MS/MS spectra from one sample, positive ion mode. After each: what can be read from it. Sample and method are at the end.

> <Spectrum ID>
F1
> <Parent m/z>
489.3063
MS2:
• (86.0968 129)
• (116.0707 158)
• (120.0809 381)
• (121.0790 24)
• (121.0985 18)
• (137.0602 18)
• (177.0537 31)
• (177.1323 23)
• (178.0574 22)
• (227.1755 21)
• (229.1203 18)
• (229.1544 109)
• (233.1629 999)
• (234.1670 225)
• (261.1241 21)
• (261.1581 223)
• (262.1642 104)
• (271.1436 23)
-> Ion formula C26H41N4O5+; adduct and structure open. RT = 253 s

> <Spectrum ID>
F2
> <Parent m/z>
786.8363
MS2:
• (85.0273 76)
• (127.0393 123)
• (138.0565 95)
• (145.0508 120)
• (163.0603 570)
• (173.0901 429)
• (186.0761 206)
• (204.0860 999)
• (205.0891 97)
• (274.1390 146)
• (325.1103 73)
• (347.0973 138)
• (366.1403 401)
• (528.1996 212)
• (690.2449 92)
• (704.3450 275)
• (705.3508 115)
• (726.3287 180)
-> Fragments with one fitting formula: 145.0508 C7H5N4+, 127.0393 C6H7O3+. RT = 154 s

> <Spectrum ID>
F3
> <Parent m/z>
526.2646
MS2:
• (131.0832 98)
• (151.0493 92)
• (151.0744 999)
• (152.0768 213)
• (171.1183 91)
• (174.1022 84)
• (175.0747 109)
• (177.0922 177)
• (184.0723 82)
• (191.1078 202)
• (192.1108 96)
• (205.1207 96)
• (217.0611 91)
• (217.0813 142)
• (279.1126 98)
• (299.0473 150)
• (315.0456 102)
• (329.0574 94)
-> Fragments with one fitting formula: 174.1022 C10H12N3+. RT = 307 s

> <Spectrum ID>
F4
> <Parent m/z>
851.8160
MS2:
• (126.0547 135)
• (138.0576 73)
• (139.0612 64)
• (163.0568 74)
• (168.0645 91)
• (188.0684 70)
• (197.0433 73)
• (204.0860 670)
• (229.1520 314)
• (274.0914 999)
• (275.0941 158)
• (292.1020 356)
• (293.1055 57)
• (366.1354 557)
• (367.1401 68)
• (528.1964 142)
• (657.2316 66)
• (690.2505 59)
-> Fragments with one fitting formula: 139.0612 C5H7N4O+, 126.0547 C6H8NO2+. RT = 148 s

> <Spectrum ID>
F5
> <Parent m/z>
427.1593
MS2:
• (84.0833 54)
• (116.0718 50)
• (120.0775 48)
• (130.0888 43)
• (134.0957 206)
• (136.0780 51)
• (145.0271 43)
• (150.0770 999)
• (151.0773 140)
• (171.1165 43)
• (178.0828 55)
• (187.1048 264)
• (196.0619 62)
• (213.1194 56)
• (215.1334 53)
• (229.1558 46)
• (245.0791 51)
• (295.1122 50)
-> Fragments with one fitting formula: 150.0770 C6H8N5+, 134.0957 C9H12N+. RT = 185 s

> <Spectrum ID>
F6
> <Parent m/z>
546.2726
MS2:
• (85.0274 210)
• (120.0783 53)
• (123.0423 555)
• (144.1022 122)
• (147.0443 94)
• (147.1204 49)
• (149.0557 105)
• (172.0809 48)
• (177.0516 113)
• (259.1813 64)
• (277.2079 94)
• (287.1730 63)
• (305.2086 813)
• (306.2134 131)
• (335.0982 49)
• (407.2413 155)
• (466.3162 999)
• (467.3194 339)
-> Precursor loses SO3 to 466.3162. Fragments with one fitting formula: 144.1022 C7H14NO2+. RT = 315 s

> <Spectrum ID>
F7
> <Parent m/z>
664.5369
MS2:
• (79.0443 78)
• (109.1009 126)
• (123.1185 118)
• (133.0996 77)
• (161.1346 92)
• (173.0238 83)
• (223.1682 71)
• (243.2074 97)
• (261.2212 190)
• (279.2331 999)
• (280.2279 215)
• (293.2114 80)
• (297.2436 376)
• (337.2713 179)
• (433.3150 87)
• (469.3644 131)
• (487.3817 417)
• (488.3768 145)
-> Tentative composition C36H74NO9+. This ion alone may not settle the call. RT = 370 s

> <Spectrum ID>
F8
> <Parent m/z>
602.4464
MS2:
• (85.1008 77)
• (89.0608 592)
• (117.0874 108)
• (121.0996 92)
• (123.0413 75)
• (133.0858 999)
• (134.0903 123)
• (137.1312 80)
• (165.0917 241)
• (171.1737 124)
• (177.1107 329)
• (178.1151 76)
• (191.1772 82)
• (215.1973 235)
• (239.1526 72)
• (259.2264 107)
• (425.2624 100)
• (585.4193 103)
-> Ion C29H64NO11+, likely [M+NH4]+ of C29H60O11; structure open. RT = 374 s

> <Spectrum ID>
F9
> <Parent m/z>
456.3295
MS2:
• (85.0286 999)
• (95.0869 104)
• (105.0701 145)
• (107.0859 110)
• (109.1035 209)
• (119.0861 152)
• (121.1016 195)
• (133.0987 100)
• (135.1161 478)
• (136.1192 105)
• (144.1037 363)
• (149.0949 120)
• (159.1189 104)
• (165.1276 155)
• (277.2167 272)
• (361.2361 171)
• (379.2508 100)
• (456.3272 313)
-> Tentative composition C25H46NO6+. This scan alone may not settle the call. RT = 359 s.
Peaks:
- 85.0286 = C4H5O2+
- 105.0701 = C8H9+
- 107.0859 = C8H11+
- 119.0861 = C9H11+
- 121.1016 = C9H13+
- 135.1161 = C10H15+
- 149.0949 = C10H13O+
- 165.1276 = C11H17O+
- 277.2167 = C18H29O2+
- 361.2361 = C22H33O4+
- 456.3272 = precursor

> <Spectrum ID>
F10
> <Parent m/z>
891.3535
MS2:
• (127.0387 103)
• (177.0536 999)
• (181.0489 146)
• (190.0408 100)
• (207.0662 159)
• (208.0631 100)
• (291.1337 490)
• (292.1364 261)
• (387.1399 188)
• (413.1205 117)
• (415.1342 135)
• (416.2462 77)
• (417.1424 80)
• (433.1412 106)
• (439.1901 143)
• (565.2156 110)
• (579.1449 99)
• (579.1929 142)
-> Fragments with one fitting formula: 127.0387 C6H7O3+. RT = 283 s

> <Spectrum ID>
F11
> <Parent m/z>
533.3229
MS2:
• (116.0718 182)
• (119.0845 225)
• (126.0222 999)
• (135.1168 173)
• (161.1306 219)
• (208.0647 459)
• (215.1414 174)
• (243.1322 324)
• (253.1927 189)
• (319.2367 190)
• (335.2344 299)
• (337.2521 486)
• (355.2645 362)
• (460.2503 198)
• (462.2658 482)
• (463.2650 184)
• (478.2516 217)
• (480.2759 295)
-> Tentative composition C26H49N2O7S+. RT = 257 s.
Peaks:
- 119.0845 = C9H11+
- 126.0222 = C2H8NO3S+
- 135.1168 = C10H15+
- 319.2367 = C19H31N2O2+
- 335.2344 = C16H35N2O3S+
- 355.2645 = C21H39O2S+
- 462.2658 = C26H40NO4S+
- 480.2759 = C26H42NO5S+
Structure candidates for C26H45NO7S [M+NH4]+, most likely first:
- taurohyocholic acid, CC(CCC(=O)NCCS(=O)(=O)O)C1CCC2C3C(O)C(O)C4CC(O)CCC4(C)C3CCC12C 0.08
- CC(CCC(=O)NCCS(=O)(=O)O)C1CCC2C3(O)CCC4CC(O)CCC4(C)C3CC(O)C12C 0.04
- other 0.88

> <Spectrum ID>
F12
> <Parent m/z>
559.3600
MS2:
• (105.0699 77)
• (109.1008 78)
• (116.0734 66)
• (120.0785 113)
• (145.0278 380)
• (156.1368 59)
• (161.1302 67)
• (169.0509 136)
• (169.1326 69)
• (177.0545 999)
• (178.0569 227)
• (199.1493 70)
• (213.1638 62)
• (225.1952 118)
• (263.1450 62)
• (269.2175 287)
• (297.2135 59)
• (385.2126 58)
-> Fragments with one fitting formula: 109.1008 C8H13+, 105.0699 C8H9+. RT = 319 s

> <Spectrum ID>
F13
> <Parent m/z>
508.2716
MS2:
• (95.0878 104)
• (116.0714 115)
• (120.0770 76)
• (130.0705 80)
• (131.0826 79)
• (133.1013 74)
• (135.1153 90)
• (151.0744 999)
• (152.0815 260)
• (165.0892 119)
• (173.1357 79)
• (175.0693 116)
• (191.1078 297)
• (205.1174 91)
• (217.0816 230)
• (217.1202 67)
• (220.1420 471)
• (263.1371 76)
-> Fragments with one fitting formula: 152.0815 C7H10N3O+, 133.1013 C10H13+. RT = 307 s

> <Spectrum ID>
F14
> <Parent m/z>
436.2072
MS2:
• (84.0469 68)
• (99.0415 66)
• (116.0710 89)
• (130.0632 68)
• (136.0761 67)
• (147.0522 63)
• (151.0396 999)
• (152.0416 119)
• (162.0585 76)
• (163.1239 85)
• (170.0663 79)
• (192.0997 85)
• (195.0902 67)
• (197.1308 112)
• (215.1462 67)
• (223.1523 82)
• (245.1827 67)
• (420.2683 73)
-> Fragments with one fitting formula: 136.0761 C8H10NO+, 116.0710 C5H10NO2+. RT = 178 s

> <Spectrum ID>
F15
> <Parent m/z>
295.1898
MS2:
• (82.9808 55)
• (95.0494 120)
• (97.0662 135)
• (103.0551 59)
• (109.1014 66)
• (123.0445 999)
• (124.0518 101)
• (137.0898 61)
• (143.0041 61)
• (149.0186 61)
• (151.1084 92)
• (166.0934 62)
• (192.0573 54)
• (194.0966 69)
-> Ion C17H27O4+, likely [M+H]+ of C17H26O4; structure open. RT = 294 s.
Peaks:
- 95.0494 = C6H7O+
- 109.1014 = C8H13+
- 123.0445 = C7H7O2+
- 124.0518 = C7H8O2+•
Structure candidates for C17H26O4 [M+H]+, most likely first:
- 11-(3,4-dihydroxyphenyl)undecanoic acid, O=C(O)CCCCCCCCCCc1ccc(O)c(O)c1 0.19
- other 0.81

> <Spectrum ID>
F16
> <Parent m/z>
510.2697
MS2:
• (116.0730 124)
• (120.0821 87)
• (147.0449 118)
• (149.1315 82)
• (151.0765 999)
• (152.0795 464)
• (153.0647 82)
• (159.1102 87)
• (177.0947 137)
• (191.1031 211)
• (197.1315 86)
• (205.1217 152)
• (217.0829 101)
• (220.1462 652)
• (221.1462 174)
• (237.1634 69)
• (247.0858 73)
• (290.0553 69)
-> Fragments with one fitting formula: 149.1315 C11H17+. RT = 308 s

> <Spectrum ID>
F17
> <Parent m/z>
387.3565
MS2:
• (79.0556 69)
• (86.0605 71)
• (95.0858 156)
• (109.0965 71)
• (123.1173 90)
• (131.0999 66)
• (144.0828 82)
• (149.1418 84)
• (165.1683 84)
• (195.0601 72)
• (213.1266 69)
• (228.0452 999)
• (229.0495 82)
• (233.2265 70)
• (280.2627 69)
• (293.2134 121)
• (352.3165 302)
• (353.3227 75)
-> Fragments with one fitting formula: 95.0858 C7H11+, 86.0605 C4H8NO+. RT = 364 s

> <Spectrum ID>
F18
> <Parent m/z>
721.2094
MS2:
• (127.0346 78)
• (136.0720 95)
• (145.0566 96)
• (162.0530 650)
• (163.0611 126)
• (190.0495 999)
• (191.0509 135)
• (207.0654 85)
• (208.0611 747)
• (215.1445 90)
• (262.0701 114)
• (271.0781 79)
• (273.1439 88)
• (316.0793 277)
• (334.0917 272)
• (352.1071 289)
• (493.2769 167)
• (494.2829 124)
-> Unknown. RT = 210 s

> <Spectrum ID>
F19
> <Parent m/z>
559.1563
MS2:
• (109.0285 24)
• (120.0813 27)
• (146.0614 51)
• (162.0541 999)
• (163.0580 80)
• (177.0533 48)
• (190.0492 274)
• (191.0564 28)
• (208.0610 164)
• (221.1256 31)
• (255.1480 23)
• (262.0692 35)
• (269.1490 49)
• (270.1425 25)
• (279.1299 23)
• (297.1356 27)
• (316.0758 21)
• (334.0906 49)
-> No annotation. RT = 219 s

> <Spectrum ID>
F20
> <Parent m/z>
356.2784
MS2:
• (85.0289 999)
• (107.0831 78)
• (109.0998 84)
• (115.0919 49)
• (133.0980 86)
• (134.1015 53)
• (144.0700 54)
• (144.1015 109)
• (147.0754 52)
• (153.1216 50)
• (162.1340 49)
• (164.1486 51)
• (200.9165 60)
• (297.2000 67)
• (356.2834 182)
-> Ion formula C20H38NO4+; adduct and structure open. This scan alone may not settle the call. RT = 374 s.
Peaks:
- 85.0289 = C4H5O2+
- 144.1015 = C7H14NO2+

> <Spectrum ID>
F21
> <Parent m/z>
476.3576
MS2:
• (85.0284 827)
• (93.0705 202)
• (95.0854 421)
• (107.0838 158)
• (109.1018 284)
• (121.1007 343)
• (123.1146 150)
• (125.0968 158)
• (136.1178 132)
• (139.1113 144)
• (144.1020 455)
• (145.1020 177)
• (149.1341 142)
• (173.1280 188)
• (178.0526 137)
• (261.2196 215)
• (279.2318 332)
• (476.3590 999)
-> Tentative composition C25H50NO7+. RT = 270 s

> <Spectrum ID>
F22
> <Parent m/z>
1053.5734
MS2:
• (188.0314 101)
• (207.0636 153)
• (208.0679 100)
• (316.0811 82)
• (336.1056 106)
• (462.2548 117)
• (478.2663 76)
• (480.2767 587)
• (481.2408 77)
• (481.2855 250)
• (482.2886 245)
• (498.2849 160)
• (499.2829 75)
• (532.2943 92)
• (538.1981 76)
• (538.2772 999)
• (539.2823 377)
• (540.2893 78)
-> Tentative composition C52H90N2NaO14S2+. RT = 256 s.
Peaks:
- 188.0314 = C8H7NNaO3+

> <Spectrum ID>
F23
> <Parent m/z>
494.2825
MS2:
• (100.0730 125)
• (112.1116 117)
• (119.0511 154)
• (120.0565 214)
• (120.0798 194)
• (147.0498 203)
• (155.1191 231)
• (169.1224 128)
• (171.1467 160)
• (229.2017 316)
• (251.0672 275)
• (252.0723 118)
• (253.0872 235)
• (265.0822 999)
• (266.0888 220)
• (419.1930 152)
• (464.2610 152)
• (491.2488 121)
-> Fragments with one fitting formula: 169.1224 C10H17O2+, 112.1116 C7H14N+. RT = 217 s

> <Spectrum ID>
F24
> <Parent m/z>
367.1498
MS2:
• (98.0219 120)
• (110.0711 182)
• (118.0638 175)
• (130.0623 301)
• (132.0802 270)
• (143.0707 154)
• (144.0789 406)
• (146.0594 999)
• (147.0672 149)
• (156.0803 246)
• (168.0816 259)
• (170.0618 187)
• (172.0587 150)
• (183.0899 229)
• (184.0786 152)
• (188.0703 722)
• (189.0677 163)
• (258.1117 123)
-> Ion C17H23N2O7+, likely [M+H]+ of C17H22N2O7; structure open. This scan alone may not settle the call. RT = 135 s.
Peaks:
- 132.0802 = C9H10N+
- 143.0707 = C7H11O3+
- 146.0594 = C9H8NO+
- 147.0672 = C9H9NO+•
- 156.0803 = C11H10N+
- 188.0703 = C11H10NO2+
- 258.1117 = C15H16NO3+
Structure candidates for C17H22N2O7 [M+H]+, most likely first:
- 1-beta-D-Glucopyranosyl-L-tryptophan, NC(Cc1cn(C2OC(CO)C(O)C(O)C2O)c2ccccc12)C(=O)O 0.34
- other 0.66

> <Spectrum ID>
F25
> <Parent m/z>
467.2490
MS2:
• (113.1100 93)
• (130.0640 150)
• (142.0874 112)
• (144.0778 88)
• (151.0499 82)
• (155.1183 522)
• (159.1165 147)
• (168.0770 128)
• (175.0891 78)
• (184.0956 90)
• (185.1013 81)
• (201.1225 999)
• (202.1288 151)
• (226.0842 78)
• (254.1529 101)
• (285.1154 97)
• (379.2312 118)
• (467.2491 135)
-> Fragments with one fitting formula: 159.1165 C12H15+. RT = 181 s

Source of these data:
Organism: Mus musculus
Acquired on: maXis
Study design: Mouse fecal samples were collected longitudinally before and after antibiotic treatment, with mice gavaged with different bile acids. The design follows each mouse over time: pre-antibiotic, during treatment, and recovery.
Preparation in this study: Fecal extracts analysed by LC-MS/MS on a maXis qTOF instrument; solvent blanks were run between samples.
Material: feces
Treatment: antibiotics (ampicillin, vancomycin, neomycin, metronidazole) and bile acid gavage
Method: maXis qTOF, LC-MS/MS
Time: 48 hours
Title: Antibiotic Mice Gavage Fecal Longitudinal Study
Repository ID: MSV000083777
